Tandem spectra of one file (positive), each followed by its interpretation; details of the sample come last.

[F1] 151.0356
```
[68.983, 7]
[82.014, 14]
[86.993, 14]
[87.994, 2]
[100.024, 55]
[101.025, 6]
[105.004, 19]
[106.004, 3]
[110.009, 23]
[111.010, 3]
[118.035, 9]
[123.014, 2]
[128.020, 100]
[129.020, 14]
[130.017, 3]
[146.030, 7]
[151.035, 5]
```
Likely magnesium adduct ion: MgC5H7N2O2+. Estimated probability 0.79. It comes off at 244 s.

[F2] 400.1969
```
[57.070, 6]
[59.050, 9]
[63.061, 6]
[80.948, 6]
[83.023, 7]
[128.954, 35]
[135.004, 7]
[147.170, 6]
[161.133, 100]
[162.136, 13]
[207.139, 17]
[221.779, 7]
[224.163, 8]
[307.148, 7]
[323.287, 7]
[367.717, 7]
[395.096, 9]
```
Low-mass fragments fit 161.133 C12H17+, 59.050 C3H7O+, 57.070 C4H9+. It comes off at 245 s.

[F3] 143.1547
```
[70.013, 3]
[72.081, 25] [C4H10N+ (C4H9N lost)]
[79.018, 10]
[84.960, 56]
[85.076, 10] [C4H9N2+ (C4H10 lost)]
[86.097, 3]
[88.023, 4]
[98.097, 3]
[100.112, 91] [C6H14N+ (C2H5N lost)]
[101.116, 4]
[102.970, 7]
[103.956, 3]
[113.108, 3]
[114.115, 100]
[115.119, 6]
[120.981, 3]
[121.966, 12]
[143.155, 17] [precursor]
```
C8H19N2+; most likely C8H18N2 as [M+H]+. No structure assigned. Estimated probability 0.75. It comes off at 248 s.

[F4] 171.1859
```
[72.081, 9] [C4H10N+ (C6H13N lost)]
[86.097, 6] [C5H12N+ (C5H11N lost)]
[88.953, 6]
[100.112, 100] [C6H14N+ (C4H9N lost)]
[101.116, 7]
[113.108, 11] [C6H13N2+ (C4H10 lost)]
[128.144, 5] [C8H18N+ (C2H5N lost)]
[142.147, 39]
[143.150, 4]
[171.186, 10] [precursor]
```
C10H23N2+; most likely C10H22N2 as [M+H]+. No structure assigned. Estimated probability 0.88. It comes off at 250 s.
Structure candidates for C10H22N2 [M+H]+, most likely first: N,N,N',N'-tetraethylethene-1,2-diamine, CCN(C=CN(CC)CC)CC 0.17; other 0.83

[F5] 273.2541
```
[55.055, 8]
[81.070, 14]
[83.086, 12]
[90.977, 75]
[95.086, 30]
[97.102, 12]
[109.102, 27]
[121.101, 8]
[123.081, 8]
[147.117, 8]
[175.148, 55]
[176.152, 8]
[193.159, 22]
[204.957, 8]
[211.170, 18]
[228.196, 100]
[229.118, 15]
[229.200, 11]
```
Precursor loses C2H7N to 228.196. Low-mass fragments fit 109.102 C8H13+, 97.102 C7H13+, 95.086 C7H11+, 83.086 C6H11+, 81.070 C6H9+, 55.055 C4H7+. It comes off at 251 s.

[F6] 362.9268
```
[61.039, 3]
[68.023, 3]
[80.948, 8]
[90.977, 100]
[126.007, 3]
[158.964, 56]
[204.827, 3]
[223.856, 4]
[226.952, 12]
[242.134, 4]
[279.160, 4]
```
Likely salt cluster ion: C5H5O10Na6+. Estimated probability 0.94. It comes off at 252 s.

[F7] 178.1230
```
[56.965, 5]
[58.066, 23] [C3H8N+]
[64.978, 9]
[64.986, 4]
[65.064, 5]
[69.925, 5]
[73.105, 4]
[78.948, 4]
[88.022, 13]
[91.054, 13] [C7H7+ (C4H9NO lost)]
[103.064, 5]
[113.964, 5]
[119.049, 41] [C8H7O+ (C3H9N lost)]
[158.071, 5]
[178.123, 100] [precursor]
```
Ion formula C11H16NO+; adduct and structure open. A better scan would help confirm this. Estimated probability 0.98. It comes off at 252 s.
Structure candidates for C11H16NO [M]+, most likely first: trimethyl(phenacyl)azanium, C[N+](C)(C)CC(=O)c1ccccc1 0.35; (2-formylphenyl)methyl-trimethylazanium, C[N+](C)(C)Cc1ccccc1C=O 0.21; (3-formylphenyl)methyl-trimethylazanium, C[N+](C)(C)Cc1cccc(C=O)c1 0.06; [(E)-2-(4-hydroxyphenyl)ethenyl]-trimethylazanium, C[N+](C)(C)C=Cc1ccc(O)cc1 0.05; (4-formylphenyl)methyl-trimethylazanium, C[N+](C)(C)Cc1ccc(C=O)cc1 0.03; other 0.30

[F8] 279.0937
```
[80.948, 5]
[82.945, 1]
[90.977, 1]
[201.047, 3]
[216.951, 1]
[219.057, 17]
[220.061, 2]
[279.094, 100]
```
Ion formula probably C18H16OP+. It comes off at 253 s.

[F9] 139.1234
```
[56.965, 7]
[70.066, 9] [C4H8N+ (C4H7N lost)]
[72.081, 3] [C4H10N+ (C4H5N lost)]
[72.937, 3]
[74.097, 19] [C4H12N+ (C4H3N lost)]
[96.081, 3] [C6H10N+ (C2H5N lost)]
[97.076, 10] [C5H9N2+ (C3H6 lost)]
[98.097, 11] [C6H12N+ (C2H3N lost)]
[111.056, 2]
[111.092, 4] [C6H11N2+ (C2H4 lost)]
[111.968, 3]
[112.100, 2]
[113.964, 8]
[116.972, 5]
[124.112, 2]
[125.108, 2] [C7H13N2+ (CH2 lost)]
[131.975, 2]
[139.123, 100] [precursor]
```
Ion formula probably C8H15N2+. A better scan would help confirm this. Estimated probability 0.72. It comes off at 254 s.

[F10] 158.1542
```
[55.935, 5]
[57.070, 8] [C4H9+]
[70.065, 8] [C4H8N+ (C5H12O lost)]
[72.081, 44] [C4H10N+ (C5H10O lost)]
[90.977, 33]
[98.097, 19] [C6H12N+ (C3H8O lost)]
[102.092, 35] [C5H12NO+ (C4H8 lost)]
[106.992, 10]
[113.107, 8]
[113.964, 15]
[114.092, 7] [C6H12NO+ (C3H8 lost)]
[115.123, 5]
[116.107, 4] [C6H14NO+ (C3H6 lost)]
[125.003, 10]
[128.951, 6]
[131.975, 6]
[141.139, 7]
[158.154, 100] [precursor]
```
C9H20NO+; most likely C9H19NO as [M+H]+. No structure assigned. Estimated probability 0.90. It comes off at 255 s.
Structure candidates for C9H19NO [M+H]+, most likely first: N-(2-methylpropyl)pentanamide, CCCCC(=O)NCC(C)C 0.11; 3-methyl-N-(2-methylpropyl)butanamide, CC(C)CNC(=O)CC(C)C 0.08; N,N-dibutylformamide, CCCCN(C=O)CCCC 0.04; other 0.77

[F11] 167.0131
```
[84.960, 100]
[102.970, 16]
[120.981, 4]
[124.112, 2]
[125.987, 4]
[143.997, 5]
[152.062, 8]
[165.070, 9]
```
Reads as inorganic or metal-containing ion. Estimated probability 0.80. It comes off at 261 s.

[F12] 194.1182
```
[58.066, 17] [C3H8N+]
[89.060, 7]
[91.892, 2]
[107.049, 3] [C7H7O+ (C4H9NO lost)]
[109.959, 3]
[125.965, 4]
[126.972, 4]
[130.017, 13]
[131.951, 5]
[135.044, 49] [C8H7O2+ (C3H9N lost)]
[135.117, 9] [C10H15+ (CHNO2 lost)]
[136.048, 6]
[140.951, 2]
[144.983, 2]
[148.028, 3]
[149.962, 5]
[172.978, 6]
[194.118, 100] [precursor]
```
Ion formula probably C11H16NO2+. Estimated probability 0.62. It comes off at 262 s.
Structure candidates, most likely first: (3-carboxyphenyl)methyl-trimethylazanium, C[N+](C)(C)Cc1cccc(C(=O)O)c1 as [M]+ 0.34; (4-carboxyphenyl)methyl-trimethylazanium, C[N+](C)(C)Cc1ccc(C(=O)O)cc1 as [M]+ 0.12; 1,3-Benzodioxolylbutanamine, CCC(N)Cc1ccc2c(c1)OCO2 as [M+H]+ 0.05; other 0.49

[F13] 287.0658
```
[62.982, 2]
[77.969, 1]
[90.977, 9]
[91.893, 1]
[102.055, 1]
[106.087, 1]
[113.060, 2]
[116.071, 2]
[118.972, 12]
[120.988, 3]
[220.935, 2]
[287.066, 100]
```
Low-mass fragments fit 116.071 C5H10NO2+, 113.060 C6H9O2+, 102.055 C4H8NO2+. It comes off at 262 s.

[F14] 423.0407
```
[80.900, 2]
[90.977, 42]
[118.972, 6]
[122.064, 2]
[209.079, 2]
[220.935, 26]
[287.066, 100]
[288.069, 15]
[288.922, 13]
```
Reads as inorganic or metal-containing ion. Estimated probability 0.80. It comes off at 263 s.

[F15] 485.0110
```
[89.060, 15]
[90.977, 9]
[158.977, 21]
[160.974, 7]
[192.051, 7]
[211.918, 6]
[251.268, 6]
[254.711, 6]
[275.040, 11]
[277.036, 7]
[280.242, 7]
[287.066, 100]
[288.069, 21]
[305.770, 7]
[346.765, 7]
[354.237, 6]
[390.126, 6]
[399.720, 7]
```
Low-mass fragments fit 89.060 C4H9O2+. It comes off at 263 s.

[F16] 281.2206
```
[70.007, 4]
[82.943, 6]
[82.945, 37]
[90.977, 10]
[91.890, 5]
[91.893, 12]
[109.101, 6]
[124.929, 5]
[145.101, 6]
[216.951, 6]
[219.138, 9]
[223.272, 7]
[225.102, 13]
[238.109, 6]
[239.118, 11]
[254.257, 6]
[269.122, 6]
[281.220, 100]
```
Ion formula C14H30N2NaO2+; adduct and structure open. Another ion of the same compound would help confirm this. It comes off at 264 s.

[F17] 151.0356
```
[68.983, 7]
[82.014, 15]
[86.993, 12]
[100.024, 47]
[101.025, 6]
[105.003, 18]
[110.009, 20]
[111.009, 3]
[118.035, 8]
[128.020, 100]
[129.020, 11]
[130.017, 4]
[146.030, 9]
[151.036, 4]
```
Likely magnesium adduct ion: MgC5H7N2O2+. Estimated probability 0.79. It comes off at 265 s.

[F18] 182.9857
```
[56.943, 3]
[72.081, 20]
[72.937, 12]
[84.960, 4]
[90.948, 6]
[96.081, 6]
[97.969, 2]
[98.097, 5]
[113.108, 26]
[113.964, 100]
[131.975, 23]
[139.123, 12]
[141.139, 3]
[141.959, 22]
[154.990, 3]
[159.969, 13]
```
Reads as inorganic or metal-containing ion. Estimated probability 0.80. It comes off at 266 s.

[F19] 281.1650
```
[82.945, 22]
[90.977, 6]
[91.891, 4]
[146.060, 12] [C9H8NO+]
[147.068, 9] [C9H9NO+•]
[168.175, 5]
[188.107, 10] [C12H14NO+ (C6H7N lost)]
[189.116, 5]
[211.181, 10]
[216.951, 7]
[224.095, 7] [C14H12N2O+•]
[225.102, 66] [C14H13N2O+ (C4H8 lost)]
[226.106, 9]
[234.962, 5]
[238.110, 21] [C15H14N2O+•]
[239.118, 38] [C15H15N2O+ (C3H6 lost)]
[240.122, 5]
[281.165, 100] [precursor]
```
Ion formula probably C18H21N2O+. Estimated probability 0.73. It comes off at 268 s.

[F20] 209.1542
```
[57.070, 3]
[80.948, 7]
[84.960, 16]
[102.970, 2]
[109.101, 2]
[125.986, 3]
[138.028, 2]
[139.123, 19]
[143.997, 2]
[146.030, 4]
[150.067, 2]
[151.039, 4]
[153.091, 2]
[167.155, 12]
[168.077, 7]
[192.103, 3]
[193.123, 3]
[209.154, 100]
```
Ion formula probably C13H21O2+. Another ion of the same compound would help confirm this. It comes off at 269 s.

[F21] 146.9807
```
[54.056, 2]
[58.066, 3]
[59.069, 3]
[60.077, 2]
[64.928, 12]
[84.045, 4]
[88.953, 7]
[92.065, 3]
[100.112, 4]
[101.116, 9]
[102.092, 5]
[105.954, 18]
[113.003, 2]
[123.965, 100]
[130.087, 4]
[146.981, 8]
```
Reads as inorganic or metal-containing ion. Estimated probability 0.80. It comes off at 269 s.

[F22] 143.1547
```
[56.965, 5]
[62.929, 5]
[70.013, 16]
[72.081, 36] [C4H10N+ (C4H9N lost)]
[79.018, 59]
[84.960, 50]
[85.076, 8] [C4H9N2+ (C4H10 lost)]
[86.097, 5] [C5H12N+ (C3H7N lost)]
[88.023, 23]
[98.097, 5] [C6H12N+ (C2H7N lost)]
[100.112, 100] [C6H14N+ (C2H5N lost)]
[101.116, 5]
[102.970, 8]
[103.956, 7]
[114.115, 94]
[115.119, 6]
[121.966, 29]
[143.155, 16] [precursor]
```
C8H19N2+; most likely C8H18N2 as [M+H]+. No structure assigned. Estimated probability 0.81. It comes off at 269 s.

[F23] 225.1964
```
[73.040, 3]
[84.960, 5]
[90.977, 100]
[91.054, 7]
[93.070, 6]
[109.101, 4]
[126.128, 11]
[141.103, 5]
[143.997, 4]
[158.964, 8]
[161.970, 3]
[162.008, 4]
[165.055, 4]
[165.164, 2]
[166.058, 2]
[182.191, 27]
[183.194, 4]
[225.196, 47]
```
Ion formula C13H25N2O+; adduct and structure open. A better scan would help confirm this. Much of the strong signal is not assigned to this ion. It comes off at 269 s.

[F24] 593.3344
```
[89.060, 2]
[124.076, 12] [C7H10NO+]
[180.102, 100] [C10H14NO2+]
[181.105, 10]
[303.171, 51] [C17H23N2O3+]
[304.174, 10]
[344.173, 5]
[394.486, 2]
[468.249, 2]
```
[M+H]+ of C33H44N4O6; best candidate, uncertain: Urobilinogen, CCC1=C(C)C(Cc2[nH]c(Cc3[nH]c(CC4NC(=O)C(C)=C4CC)c(C)c3CCC(=O)O)c(CCC(=O)O)c2C)NC1=O. Estimated probability 0.64. It comes off at 270 s.
Structure candidates for C33H44N4O6 [M+H]+, most likely first: Urobilinogen, CCC1=C(C)C(Cc2[nH]c(Cc3[nH]c(CC4NC(=O)C(C)=C4CC)c(C)c3CCC(=O)O)c(CCC(=O)O)c2C)NC1=O 0.64; CCC1=C(C)C(Cc2[nH]c(Cc3[nH]c(CC4NC(=O)C(CC)=C4C)c(C)c3CCC(=O)O)c(CCC(=O)O)c2C)NC1=O 0.06; other 0.30

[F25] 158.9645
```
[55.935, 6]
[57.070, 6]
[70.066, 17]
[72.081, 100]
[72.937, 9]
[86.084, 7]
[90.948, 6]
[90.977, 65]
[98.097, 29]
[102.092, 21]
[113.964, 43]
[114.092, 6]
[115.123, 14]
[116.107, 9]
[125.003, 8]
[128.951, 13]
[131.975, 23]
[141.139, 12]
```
Reads as inorganic or metal-containing ion. A better scan would help confirm this. Estimated probability 0.78. It comes off at 270 s.

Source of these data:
Organism or sample type: Homo sapiens
Instrument: Q Exactive
Sample: material: serum
Project: U19 T1000 Serum Untargeted Metabolomics
Repository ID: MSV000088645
